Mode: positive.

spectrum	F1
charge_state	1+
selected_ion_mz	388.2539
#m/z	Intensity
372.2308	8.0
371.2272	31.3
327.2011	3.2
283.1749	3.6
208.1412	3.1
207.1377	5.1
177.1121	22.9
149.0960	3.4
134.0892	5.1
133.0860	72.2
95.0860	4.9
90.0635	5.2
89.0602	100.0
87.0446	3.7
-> [M+NH4]+ of C16H34O9, probably Octaethylene glycol, OCCOCCOCCOCCOCCOCCOCCOCCO. Class: Organooxygen compounds. Estimated probability 0.89. Observed at 121 s.
Candidates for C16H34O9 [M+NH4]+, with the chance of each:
- Octaethylene glycol, OCCOCCOCCOCCOCCOCCOCCOCCO, p=0.89
- other, p=0.11
Peaks:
- 371.2272 C16H35O9+ loss of NH3
- 207.1377 C13H19O2+
- 177.1121 C8H17O4+ (piece *CCOCCOCCOCCO)
- 133.0860 C6H13O3+ (piece *CCOCCOCCO)
- 95.0860 C7H11+
- 89.0602 C4H9O2+ (piece *CCOCCO)

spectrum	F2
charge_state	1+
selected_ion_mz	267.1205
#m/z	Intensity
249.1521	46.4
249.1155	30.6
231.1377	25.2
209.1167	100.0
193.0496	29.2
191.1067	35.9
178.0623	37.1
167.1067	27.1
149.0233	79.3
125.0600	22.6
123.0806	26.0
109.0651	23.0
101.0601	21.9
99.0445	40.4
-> Fragments with one fitting formula: 125.0600 C7H9O2+, 123.0806 C8H11O+, 109.0651 C7H9O+, 101.0601 C5H9O2+, 99.0445 C5H7O2+. Formula: undetermined. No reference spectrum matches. Observed at 122 s.

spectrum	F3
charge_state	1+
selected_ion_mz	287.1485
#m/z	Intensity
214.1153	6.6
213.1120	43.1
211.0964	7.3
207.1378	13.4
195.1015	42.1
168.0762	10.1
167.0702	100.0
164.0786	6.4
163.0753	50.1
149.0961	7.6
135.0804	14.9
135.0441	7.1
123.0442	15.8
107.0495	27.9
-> Likely formula C14H22O6 ([M+H]+, ion C14H23O6+). Estimated probability 0.88. Observed at 123 s.
Candidates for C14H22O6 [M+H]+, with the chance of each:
- COc1cc(CCCO)cc(OC)c1OC(CO)CO, p=0.14
- other, p=0.86
Peaks:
- 213.1120 C11H17O4+ loss of C3H6O2
- 211.0964 C11H15O4+ loss of C3H8O2
- 207.1378 C13H19O2+ loss of CH4O4
- 195.1015 C11H15O3+ loss of C3H8O3
- 167.0702 C9H11O3+
- 149.0961 C10H13O+
- 135.0804 C9H11O+
- 135.0441 C8H7O2+
- 123.0442 C7H7O2+
- 107.0495 C7H7O+

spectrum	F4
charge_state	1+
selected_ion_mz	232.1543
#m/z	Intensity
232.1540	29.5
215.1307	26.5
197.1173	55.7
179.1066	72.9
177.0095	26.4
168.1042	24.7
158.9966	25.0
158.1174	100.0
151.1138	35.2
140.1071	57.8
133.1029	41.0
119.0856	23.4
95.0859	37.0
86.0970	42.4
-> The ion is C11H22NO4+. Observed at 124 s.

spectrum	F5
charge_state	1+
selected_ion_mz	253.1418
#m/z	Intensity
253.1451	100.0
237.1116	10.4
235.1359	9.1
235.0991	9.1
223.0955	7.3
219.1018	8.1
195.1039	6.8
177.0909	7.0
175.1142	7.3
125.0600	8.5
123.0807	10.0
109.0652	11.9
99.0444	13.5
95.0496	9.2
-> Fragments with one fitting formula: 125.0600 C7H9O2+, 123.0807 C8H11O+, 99.0444 C5H7O2+. Formula: undetermined. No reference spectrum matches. Observed at 125 s.

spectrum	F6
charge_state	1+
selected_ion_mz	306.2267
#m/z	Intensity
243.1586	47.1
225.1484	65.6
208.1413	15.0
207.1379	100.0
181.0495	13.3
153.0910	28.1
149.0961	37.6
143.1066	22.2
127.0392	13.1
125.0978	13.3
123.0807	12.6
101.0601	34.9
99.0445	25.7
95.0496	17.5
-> Likely formula C15H28O5 ([M+NH4]+, ion C15H32NO5+). A better scan would help confirm this. Estimated probability 0.79. Observed at 125 s.
Peaks:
- 243.1586 C13H23O4+ loss of C2H9NO
- 225.1484 C13H21O3+ loss of C2H11NO2
- 207.1379 C13H19O2+ loss of C2H13NO3
- 153.0910 C9H13O2+
- 149.0961 C10H13O+
- 143.1066 C8H15O2+
- 127.0392 C6H7O3+
- 123.0807 C8H11O+
- 101.0601 C5H9O2+
- 99.0445 C5H7O2+
- 95.0496 C6H7O+

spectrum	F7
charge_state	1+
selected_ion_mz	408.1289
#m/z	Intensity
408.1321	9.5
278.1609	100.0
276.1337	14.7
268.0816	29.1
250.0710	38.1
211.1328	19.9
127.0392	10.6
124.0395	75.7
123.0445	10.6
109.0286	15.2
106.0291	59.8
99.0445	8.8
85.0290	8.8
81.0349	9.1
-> Likely formula C19H21NO9 ([M+H]+, ion C19H22NO9+). Class: Organooxygen compounds. Estimated probability 0.94. Observed at 126 s.
Candidates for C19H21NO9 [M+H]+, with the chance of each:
- COc1cc(O)ccc1OC1OC(COC(=O)c2cccnc2)C(O)C(O)C1O (in silico), p=0.07
- COc1cc(OC2OC(COC(=O)c3cccnc3)C(O)C(O)C2O)ccc1O (in silico), p=0.03
- other, p=0.90
Peaks:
- 408.1321 C19H22NO9+ precursor
- 268.0816 C12H14NO6+
- 250.0710 C12H12NO5+
- 127.0392 C6H7O3+
- 124.0395 C6H6NO2+
- 123.0445 C7H7O2+
- 109.0286 C6H5O2+
- 106.0291 C6H4NO+
- 99.0445 C5H7O2+
- 85.0290 C4H5O2+

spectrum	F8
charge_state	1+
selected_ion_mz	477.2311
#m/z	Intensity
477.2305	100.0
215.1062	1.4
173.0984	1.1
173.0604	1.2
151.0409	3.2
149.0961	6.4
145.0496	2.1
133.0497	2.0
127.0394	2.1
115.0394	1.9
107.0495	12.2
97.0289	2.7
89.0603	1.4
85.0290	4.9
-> Fragments with one fitting formula: 149.0961 C10H13O+, 145.0496 C6H9O4+, 133.0497 C5H9O4+, 127.0394 C6H7O3+, 115.0394 C5H7O3+, 107.0495 C7H7O+, 97.0289 C5H5O2+, 89.0603 C4H9O2+, 85.0290 C4H5O2+. Formula: undetermined. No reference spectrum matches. Observed at 127 s.

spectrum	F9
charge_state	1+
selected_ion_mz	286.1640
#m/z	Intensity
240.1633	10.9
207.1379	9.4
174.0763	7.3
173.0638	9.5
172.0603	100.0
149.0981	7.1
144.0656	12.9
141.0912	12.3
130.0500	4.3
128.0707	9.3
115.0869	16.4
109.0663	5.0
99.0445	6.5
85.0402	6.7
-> Tentative composition C14H24NO5+. A better scan would help confirm this. Estimated probability 0.76. Observed at 130 s.
Peaks:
- 207.1379 C13H19O2+ loss of CH5NO3
- 174.0763 C7H12NO4+
- 172.0603 C7H10NO4+
- 144.0656 C6H10NO3+
- 141.0912 C8H13O2+
- 130.0500 C5H8NO3+
- 128.0707 C6H10NO2+
- 99.0445 C5H7O2+

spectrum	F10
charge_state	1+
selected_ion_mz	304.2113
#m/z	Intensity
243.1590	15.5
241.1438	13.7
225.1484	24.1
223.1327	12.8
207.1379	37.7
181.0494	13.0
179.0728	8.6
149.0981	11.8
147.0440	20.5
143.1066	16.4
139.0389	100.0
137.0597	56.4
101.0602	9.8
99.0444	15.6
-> Tentative composition C15H30NO5+. A better scan would help confirm this. Estimated probability 0.71. Observed at 131 s.
Candidates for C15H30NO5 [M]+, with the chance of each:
- C[N+](C)(CCO)CCOC(=O)CCCCCCCC(=O)O (in silico), p=0.11
- other, p=0.89
Peaks:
- 243.1590 C13H23O4+ loss of C2H7NO
- 241.1438 C13H21O4+ loss of C2H9NO
- 225.1484 C13H21O3+ loss of C2H9NO2
- 223.1327 C13H19O3+ loss of C2H11NO2
- 207.1379 C13H19O2+ loss of C2H11NO3
- 147.0440 C9H7O2+
- 143.1066 C8H15O2+
- 139.0389 C7H7O3+
- 137.0597 C8H9O2+
- 101.0602 C5H9O2+
- 99.0444 C5H7O2+

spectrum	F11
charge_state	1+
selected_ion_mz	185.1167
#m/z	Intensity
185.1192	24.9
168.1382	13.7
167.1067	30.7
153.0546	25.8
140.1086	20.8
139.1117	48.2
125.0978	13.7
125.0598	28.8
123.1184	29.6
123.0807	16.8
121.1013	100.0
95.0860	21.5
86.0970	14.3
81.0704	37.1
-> Losses from the precursor: H2O to 167.1067, CH2O2 to 139.1117, CH2O2 + H2O to 121.1013. Fragments with one fitting formula: 139.1117 C9H15O+, 125.0598 C7H9O2+, 123.0807 C8H11O+, 121.1013 C9H13+, 95.0860 C7H11+, 81.0704 C6H9+. Formula: undetermined. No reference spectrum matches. Observed at 132 s.

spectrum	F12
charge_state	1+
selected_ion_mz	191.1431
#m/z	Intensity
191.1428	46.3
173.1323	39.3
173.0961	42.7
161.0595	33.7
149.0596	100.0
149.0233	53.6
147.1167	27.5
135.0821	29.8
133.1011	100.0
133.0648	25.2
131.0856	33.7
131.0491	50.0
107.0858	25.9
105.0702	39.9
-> The ion is C13H19O+. Observed at 132 s.

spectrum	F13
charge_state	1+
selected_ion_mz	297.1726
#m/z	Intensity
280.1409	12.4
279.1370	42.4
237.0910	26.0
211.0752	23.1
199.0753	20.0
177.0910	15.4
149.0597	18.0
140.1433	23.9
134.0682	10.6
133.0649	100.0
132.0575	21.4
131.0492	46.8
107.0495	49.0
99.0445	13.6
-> Fragments with one fitting formula: 140.1433 C9H18N+, 107.0495 C7H7O+. Tentative formulas, best first: C16H26ClN2O+, score 0.13. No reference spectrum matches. Observed at 134 s.

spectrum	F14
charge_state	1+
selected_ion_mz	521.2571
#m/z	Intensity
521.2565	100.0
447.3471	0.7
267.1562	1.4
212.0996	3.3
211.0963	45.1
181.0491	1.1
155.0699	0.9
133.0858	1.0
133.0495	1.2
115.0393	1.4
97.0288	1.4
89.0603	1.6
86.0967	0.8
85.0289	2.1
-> Likely formula C22H42O12 ([M+Na]+, ion C22H42NaO12+). This ion alone may not settle the call. Estimated probability 0.75. Observed at 134 s.
Peaks:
- 521.2565 C22H42NaO12+ precursor
- 211.0963 C11H15O4+
- 85.0289 C4H5O2+

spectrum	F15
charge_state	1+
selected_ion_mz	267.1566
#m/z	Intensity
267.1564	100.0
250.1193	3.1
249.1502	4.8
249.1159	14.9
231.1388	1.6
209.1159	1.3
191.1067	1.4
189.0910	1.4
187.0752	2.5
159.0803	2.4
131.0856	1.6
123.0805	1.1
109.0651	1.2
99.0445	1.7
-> Tentative composition C13H24NaO4+. This spectrum alone may not be enough to confirm it. Observed at 137 s.

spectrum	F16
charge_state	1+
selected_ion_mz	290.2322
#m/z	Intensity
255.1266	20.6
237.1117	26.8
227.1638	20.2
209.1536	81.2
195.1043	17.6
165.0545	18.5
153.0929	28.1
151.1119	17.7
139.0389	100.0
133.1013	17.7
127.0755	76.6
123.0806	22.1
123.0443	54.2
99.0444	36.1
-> Tentative composition C15H32NO4+. This ion alone may not settle the call. Estimated probability 0.60. Observed at 137 s.
Peaks:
- 227.1638 C13H23O3+ loss of C2H9NO
- 209.1536 C13H21O2+ loss of C2H11NO2
- 151.1119 C10H15O+
- 133.1013 C10H13+
- 127.0755 C7H11O2+
- 123.0806 C8H11O+
- 123.0443 C7H7O2+
- 99.0444 C5H7O2+

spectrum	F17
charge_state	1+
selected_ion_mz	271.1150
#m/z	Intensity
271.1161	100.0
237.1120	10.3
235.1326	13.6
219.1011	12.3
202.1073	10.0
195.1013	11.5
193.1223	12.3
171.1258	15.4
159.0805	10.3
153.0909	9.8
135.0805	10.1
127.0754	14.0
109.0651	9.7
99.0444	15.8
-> Tentative composition C11H20NaO6+. This spectrum alone may not be enough to confirm it. Estimated probability 0.62. Observed at 138 s.
Peaks:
- 271.1161 C11H20NaO6+ precursor
- 195.1013 C11H15O3+ loss of H5NaO3
- 153.0909 C9H13O2+
- 135.0805 C9H11O+
- 127.0754 C7H11O2+
- 109.0651 C7H9O+
- 99.0444 C5H7O2+

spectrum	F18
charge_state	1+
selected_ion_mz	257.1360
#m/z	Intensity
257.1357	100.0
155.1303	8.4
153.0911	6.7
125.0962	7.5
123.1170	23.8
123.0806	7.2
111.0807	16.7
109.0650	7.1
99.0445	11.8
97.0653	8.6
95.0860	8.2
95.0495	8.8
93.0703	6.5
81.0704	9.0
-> Fragments with one fitting formula: 95.0860 C7H11+, 93.0703 C7H9+, 81.0704 C6H9+. Tentative formulas, best first: C11H22NaO5+, score 0.35. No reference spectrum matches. Observed at 139 s.

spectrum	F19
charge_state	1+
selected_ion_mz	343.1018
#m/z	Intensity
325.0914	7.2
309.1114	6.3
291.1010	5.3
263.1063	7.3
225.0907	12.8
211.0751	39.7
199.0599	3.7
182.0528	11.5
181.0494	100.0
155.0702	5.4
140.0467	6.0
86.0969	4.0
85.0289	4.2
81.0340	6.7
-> [M+H-H2O]+ of C15H20O10; a weak lead is COc1cc(C(=O)OCC2OC(O)C(O)C(O)C2O)cc(OC)c1O or something close to it. Estimated probability 0.52. Observed at 143 s.
Candidates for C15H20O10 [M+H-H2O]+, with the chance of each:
- COc1cc(C(=O)OCC2OC(O)C(O)C(O)C2O)cc(OC)c1O, p=0.38
- Benzoic acid + 1O, 2MeO, O-Hex, COc1cc(C(=O)OC2OC(CO)C(O)C(O)C2O)cc(OC)c1O, p=0.06
- other, p=0.56
Peaks:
- 325.0914 C15H17O8+ loss of H2O
- 211.0751 C14H11O2+
- 181.0494 C9H9O4+
- 155.0702 C8H11O3+
- 85.0289 C4H5O2+
- 81.0340 C5H5O+

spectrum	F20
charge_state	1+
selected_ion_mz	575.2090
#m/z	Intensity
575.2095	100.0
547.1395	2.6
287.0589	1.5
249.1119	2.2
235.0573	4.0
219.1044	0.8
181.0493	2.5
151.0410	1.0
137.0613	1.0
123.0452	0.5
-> [M+Na]+ of C27H36O12; a weak lead is 5'-Methoxyisolariciresinol 3alpha-O-beta-glucopyranoside, COc1cc2c(cc1O)C(c1cc(OC)c(O)c(OC)c1)C(COC1OC(CO)C(O)C(O)C1O)C(CO)C2 or something close to it. Class: Lignan glycosides. This ion alone may not settle the call. Estimated probability 0.52. Observed at 143 s.
Peaks:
- 575.2095 C27H36NaO12+ precursor
- 249.1119 C14H17O4+
- 235.0573 C10H12NaO5+
- 181.0493 C9H9O4+

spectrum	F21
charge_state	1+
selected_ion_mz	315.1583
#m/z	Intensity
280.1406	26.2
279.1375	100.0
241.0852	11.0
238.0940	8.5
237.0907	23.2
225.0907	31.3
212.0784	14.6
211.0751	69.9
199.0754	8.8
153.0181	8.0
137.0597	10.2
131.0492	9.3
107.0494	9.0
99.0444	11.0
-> [M+H]+ of C19H22O4; a weak lead is Oc1ccc2cc1Oc1ccc(cc1)CCC(O)CC(O)CC2 or something close to it. Estimated probability 0.51. Observed at 144 s.
Candidates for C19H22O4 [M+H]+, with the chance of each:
- Oc1ccc2cc1Oc1ccc(cc1)CCC(O)CC(O)CC2, p=0.25
- Oc1ccc2cc1Oc1ccc(cc1)CCCCC(O)C(O)C2 (in silico), p=0.04
- Oc1ccc2cc1Oc1ccc(cc1)C(O)CCCC(O)CC2, p=0.04
- Oc1ccc2cc1Oc1ccc(cc1)C(O)CC(O)CCCC2, p=0.03
- other, p=0.64
Peaks:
- 279.1375 C19H19O2+ loss of 2 H2O
- 241.0852 C15H13O3+ loss of C4H10O
- 237.0907 C16H13O2+ loss of C3H10O2
- 225.0907 C15H13O2+ loss of C4H10O2
- 211.0751 C14H11O2+
- 199.0754 C13H11O2+
- 153.0181 C7H5O4+
- 137.0597 C8H9O2+
- 131.0492 C9H7O+
- 107.0494 C7H7O+
- 99.0444 C5H7O2+

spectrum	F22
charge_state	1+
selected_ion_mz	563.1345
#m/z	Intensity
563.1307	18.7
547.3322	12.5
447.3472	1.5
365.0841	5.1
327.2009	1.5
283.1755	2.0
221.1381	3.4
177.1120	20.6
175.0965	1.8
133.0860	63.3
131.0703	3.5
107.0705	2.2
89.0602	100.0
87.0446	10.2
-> [M+Na]+ of C24H28O14; a weak lead is COc1cc(C(=O)OCC2OC(Oc3c(OC)cc(C(=O)O)cc3OC)C(O)C(O)C2O)cc(OC)c1O or something close to it. Class: Tannins. Estimated probability 0.52. Observed at 144 s.
Candidates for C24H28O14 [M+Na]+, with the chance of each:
- COc1cc(C(=O)OCC2OC(Oc3c(OC)cc(C(=O)O)cc3OC)C(O)C(O)C2O)cc(OC)c1O, p=0.41
- COc1cc(C(=O)OCC2OC(OC(=O)c3cc(OC)c(O)c(OC)c3)C(O)C(O)C2O)cc(OC)c1O, p=0.12
- other, p=0.47
Peaks:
- 365.0841 C15H18NaO9+
- 177.1120 C8H17O4+
- 133.0860 C6H13O3+
- 89.0602 C4H9O2+
- 87.0446 C4H7O2+

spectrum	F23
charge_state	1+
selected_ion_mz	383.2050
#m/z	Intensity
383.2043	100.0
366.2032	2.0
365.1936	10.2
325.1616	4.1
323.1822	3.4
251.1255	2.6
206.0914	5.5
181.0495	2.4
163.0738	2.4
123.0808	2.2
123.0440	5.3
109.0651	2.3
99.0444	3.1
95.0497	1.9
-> Tentative composition C18H32NaO7+. A better scan would help confirm this. Estimated probability 0.68. Observed at 145 s.
Peaks:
- 383.2043 C18H32NaO7+ precursor
- 365.1936 C18H30NaO6+ loss of H2O
- 325.1616 C15H26NaO6+ loss of C3H6O
- 323.1822 C16H28NaO5+ loss of C2H4O2
- 251.1255 C12H20NaO4+
- 181.0495 C9H9O4+
- 163.0738 C8H12NaO2+
- 123.0808 C8H11O+
- 123.0440 C7H7O2+
- 109.0651 C7H9O+
- 99.0444 C5H7O2+
- 95.0497 C6H7O+

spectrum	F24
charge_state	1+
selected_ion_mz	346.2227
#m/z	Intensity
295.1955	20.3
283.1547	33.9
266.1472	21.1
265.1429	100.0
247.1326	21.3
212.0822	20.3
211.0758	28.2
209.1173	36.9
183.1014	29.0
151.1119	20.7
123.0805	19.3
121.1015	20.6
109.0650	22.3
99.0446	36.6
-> Fragments with one fitting formula: 151.1119 C10H15O+, 123.0805 C8H11O+, 121.1015 C9H13+, 109.0650 C7H9O+, 99.0446 C5H7O2+. Tentative formulas, best first: C17H32NO6+, score 0.36. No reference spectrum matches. Observed at 148 s.

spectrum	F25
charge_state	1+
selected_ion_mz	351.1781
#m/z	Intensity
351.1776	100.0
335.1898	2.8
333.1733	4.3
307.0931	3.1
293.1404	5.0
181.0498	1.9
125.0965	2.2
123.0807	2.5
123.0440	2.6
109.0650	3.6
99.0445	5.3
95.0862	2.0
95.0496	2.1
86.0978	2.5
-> Fragments with one fitting formula: 125.0965 C8H13O+, 123.0807 C8H11O+, 123.0440 C7H7O2+, 109.0650 C7H9O+, 99.0445 C5H7O2+, 95.0862 C7H11+, 95.0496 C6H7O+. Formula: undetermined. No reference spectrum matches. Observed at 148 s.

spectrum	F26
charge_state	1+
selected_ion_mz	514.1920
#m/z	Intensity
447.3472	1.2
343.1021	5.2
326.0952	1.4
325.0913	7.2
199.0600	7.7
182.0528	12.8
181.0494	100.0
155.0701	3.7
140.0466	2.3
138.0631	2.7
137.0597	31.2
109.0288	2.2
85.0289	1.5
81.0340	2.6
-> [M+NH4]+ of C23H28O12; a weak lead is COc1cc(CO)ccc1OC1OC(COC(=O)c2cc(OC)c(O)c(OC)c2)C(O)C(O)C1O or something close to it. Class: Tannins. Estimated probability 0.58. Observed at 151 s.
Candidates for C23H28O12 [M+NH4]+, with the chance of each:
- COc1cc(CO)ccc1OC1OC(COC(=O)c2cc(OC)c(O)c(OC)c2)C(O)C(O)C1O, p=0.58
- other, p=0.42
Peaks:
- 343.1021 C15H19O9+
- 325.0913 C15H17O8+
- 199.0600 C9H11O5+
- 181.0494 C9H9O4+
- 137.0597 C8H9O2+

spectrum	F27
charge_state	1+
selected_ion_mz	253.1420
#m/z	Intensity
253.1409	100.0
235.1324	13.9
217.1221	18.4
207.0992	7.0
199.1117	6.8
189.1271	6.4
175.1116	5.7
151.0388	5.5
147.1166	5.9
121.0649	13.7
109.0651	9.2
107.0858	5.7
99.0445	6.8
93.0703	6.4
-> Losses from the precursor: H2O to 235.1324, 2 H2O to 217.1221, 3 H2O to 199.1117, CH2O2 + H2O to 189.1271. Fragments with one fitting formula: 147.1166 C11H15+, 121.0649 C8H9O+, 109.0651 C7H9O+, 107.0858 C8H11+, 99.0445 C5H7O2+, 93.0703 C7H9+. Formula: undetermined. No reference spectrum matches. Observed at 154 s.

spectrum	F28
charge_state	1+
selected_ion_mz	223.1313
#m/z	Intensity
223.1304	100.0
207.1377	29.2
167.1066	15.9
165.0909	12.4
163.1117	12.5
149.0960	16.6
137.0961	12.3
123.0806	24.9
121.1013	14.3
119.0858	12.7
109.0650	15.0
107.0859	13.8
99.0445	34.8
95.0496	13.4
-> Fragments with one fitting formula: 163.1117 C11H15O+, 149.0960 C10H13O+, 137.0961 C9H13O+, 123.0806 C8H11O+, 121.1013 C9H13+, 119.0858 C9H11+, 109.0650 C7H9O+, 107.0859 C8H11+, 99.0445 C5H7O2+. Formula: undetermined. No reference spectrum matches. Observed at 156 s.

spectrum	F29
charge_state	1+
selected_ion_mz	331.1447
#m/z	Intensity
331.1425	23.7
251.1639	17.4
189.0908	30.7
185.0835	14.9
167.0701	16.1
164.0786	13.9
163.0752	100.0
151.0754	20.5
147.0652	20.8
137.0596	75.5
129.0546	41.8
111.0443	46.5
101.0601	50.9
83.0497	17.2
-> Fragments with one fitting formula: 129.0546 C6H9O3+, 111.0443 C6H7O2+, 101.0601 C5H9O2+, 83.0497 C5H7O+. Tentative formulas, best first: C18H20FN2O3+, score 0.39. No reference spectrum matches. Observed at 156 s.

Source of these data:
Organism: Homo sapiens
MS platform: Q Exactive
Preparation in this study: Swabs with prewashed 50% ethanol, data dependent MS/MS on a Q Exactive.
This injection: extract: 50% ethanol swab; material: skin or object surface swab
Data set: MS Group 4 Person 4.1 through 4.4
